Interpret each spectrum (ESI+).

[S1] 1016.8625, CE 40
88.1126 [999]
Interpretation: Best ion formula, uncertain: C66H114NO6+. A better scan would help confirm this. It comes off at 939 s.

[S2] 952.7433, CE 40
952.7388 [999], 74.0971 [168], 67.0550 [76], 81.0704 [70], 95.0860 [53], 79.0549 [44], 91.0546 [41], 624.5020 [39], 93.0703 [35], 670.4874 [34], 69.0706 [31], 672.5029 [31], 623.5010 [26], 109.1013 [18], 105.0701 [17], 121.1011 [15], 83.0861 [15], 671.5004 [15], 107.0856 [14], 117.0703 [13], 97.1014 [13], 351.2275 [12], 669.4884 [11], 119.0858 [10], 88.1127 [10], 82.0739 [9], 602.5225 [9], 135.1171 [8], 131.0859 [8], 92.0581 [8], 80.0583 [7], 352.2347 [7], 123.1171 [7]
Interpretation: Best ion formula, uncertain: C61H100NaO6+. What was isolated is the M+1 isotope of that ion. The spectrum may be mixed. It comes off at 938 s.

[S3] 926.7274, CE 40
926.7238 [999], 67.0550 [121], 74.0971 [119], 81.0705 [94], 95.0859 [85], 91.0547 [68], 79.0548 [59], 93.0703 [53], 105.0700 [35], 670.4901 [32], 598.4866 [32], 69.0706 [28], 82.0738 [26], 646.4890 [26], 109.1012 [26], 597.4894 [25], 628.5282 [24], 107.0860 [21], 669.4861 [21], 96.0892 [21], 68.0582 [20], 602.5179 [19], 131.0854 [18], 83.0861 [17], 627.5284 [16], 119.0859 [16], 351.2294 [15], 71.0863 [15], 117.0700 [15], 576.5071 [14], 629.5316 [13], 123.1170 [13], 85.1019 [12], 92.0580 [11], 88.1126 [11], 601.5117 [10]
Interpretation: Best ion formula, uncertain: C59H98NaO6+. The spectrum may be mixed. It comes off at 938 s.

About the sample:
Species: Mus musculus
Mass spectrometer: Thermo Q Exactive Plus Orbitrap
Study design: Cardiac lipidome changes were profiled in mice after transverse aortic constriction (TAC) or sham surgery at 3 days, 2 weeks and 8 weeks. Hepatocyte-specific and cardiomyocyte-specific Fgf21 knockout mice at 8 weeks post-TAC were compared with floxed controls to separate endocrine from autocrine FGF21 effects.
Treatment: transverse aortic constriction
Genotype: Fgf21 floxed control (wild type)
Method: positive ion mode, reversed phase C18
Material: heart
Time: 3 days post-surgery
Data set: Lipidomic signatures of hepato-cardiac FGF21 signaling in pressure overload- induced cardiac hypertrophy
